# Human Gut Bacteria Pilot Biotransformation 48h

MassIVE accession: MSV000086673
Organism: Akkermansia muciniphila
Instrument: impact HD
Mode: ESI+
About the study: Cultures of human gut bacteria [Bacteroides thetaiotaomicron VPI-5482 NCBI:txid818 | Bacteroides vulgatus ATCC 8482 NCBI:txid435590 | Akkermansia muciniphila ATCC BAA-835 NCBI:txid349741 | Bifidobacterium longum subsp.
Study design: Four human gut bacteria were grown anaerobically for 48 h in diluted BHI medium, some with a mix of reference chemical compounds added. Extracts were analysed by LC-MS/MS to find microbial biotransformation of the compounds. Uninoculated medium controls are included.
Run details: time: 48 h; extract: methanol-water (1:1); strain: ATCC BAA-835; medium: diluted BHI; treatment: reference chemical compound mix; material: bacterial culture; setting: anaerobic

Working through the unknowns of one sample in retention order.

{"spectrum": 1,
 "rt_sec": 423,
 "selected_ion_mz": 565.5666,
 "peaks": [[97.065, 4], [184.888, 4], [281.298, 8], [282.280, 80, "C18H36NO+"], [283.281, 26], [299.308, 20, "C18H39N2O+"], [309.326, 11, "C20H41N2+"], [310.311, 100, "C20H40NO+"], [311.314, 34], [318.927, 5], [327.339, 28, "C20H43N2O+"], [328.343, 9], [547.906, 5], [565.565, 7, "C36H73N2O2+ precursor"]]}
Call: [M+H]+ of C36H72N2O2; probably N-[2-(hexadecanoylamino)ethyl]octadecanamide, CCCCCCCCCCCCCCCCCC(=O)NCCNC(=O)CCCCCCCCCCCCCCC or a near isomer. Likely class: Fatty Acyls.
Structure candidates for C36H72N2O2 [M+H]+, most likely first: N-[2-(hexadecanoylamino)ethyl]octadecanamide, CCCCCCCCCCCCCCCCCC(=O)NCCNC(=O)CCCCCCCCCCCCCCC, p=0.73 | something else, p=0.27

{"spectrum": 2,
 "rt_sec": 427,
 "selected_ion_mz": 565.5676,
 "peaks": [[184.890, 8], [281.296, 19, "C18H37N2+"], [282.281, 80, "C18H36NO+"], [283.284, 16], [299.306, 28, "C18H39N2O+"], [300.312, 9], [309.326, 11], [310.311, 100, "C20H40NO+"], [311.316, 20], [312.323, 5], [327.338, 17, "C20H43N2O+"], [328.341, 12], [563.396, 8], [565.567, 9, "C36H73N2O2+ precursor"]]}
Call: Tentative composition C36H73N2O2+. This spectrum alone may not be enough to confirm it.
Structure candidates for C36H72N2O2 [M+H]+, most likely first: N-[2-(hexadecanoylamino)ethyl]octadecanamide, CCCCCCCCCCCCCCCCCC(=O)NCCNC(=O)CCCCCCCCCCCCCCC, p=0.11 | CCCCCCCCCCCCCCCC(=O)NCCN(CC)C(=O)CCCCCCCCCCCCCCC (in silico), p=0.05 | something else, p=0.84

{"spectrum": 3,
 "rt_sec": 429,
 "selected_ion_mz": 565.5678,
 "peaks": [[107.968, 5], [184.891, 8], [281.298, 20, "C18H37N2+"], [282.280, 100, "C18H36NO+"], [283.285, 24], [299.306, 26, "C18H39N2O+"], [300.311, 8], [309.327, 16, "C20H41N2+"], [310.311, 93, "C20H40NO+"], [311.314, 26], [318.919, 5], [327.336, 25], [328.346, 5], [565.570, 8, "C36H73N2O2+ precursor"]]}
Call: Tentative composition C36H73N2O2+. This spectrum alone may not be enough to confirm it.
Structure candidates for C36H72N2O2 [M+H]+, most likely first: N-[2-(hexadecanoylamino)ethyl]octadecanamide, CCCCCCCCCCCCCCCCCC(=O)NCCNC(=O)CCCCCCCCCCCCCCC, p=0.11 | CCCCCCCCCCCCCCCC(=O)NCCN(CC)C(=O)CCCCCCCCCCCCCCC (in silico), p=0.05 | something else, p=0.84

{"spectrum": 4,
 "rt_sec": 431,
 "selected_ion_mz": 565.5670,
 "peaks": [[123.042, 6], [184.890, 9], [281.298, 22], [282.281, 97, "C18H36NO+"], [283.283, 17], [284.816, 9], [299.308, 39, "C18H39N2O+"], [300.310, 7], [309.327, 26, "C20H41N2+"], [310.312, 100, "C20H40NO+"], [311.315, 34], [327.337, 39, "C20H43N2O+"], [328.346, 11], [565.566, 9, "C36H73N2O2+ precursor"]]}
Call: Tentative composition C36H73N2O2+. This spectrum alone may not be enough to confirm it.
Structure candidates for C36H72N2O2 [M+H]+, most likely first: N-[2-(hexadecanoylamino)ethyl]octadecanamide, CCCCCCCCCCCCCCCCCC(=O)NCCNC(=O)CCCCCCCCCCCCCCC, p=0.10 | CCCCCCCCCCCCCCCC(=O)NCCN(CC)C(=O)CCCCCCCCCCCCCCC (in silico), p=0.04 | something else, p=0.86

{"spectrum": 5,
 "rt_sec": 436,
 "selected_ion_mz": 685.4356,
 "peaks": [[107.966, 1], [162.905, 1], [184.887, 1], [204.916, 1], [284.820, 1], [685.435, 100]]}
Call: Reads as siloxane background ion. A better scan would help confirm this.

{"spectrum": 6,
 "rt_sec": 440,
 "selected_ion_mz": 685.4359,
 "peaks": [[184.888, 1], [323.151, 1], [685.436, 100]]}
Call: Reads as siloxane background ion. A better scan would help confirm this.

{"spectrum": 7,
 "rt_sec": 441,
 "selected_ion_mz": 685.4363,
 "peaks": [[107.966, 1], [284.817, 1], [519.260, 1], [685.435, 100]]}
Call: Reads as siloxane background ion. A better scan would help confirm this.

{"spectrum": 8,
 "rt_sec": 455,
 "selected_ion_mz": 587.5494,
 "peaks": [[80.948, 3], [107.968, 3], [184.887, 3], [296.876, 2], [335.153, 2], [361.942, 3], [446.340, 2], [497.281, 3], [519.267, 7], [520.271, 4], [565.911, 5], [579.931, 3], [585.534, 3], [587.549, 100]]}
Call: Reads as inorganic or metal-containing ion. A better scan would help confirm this.
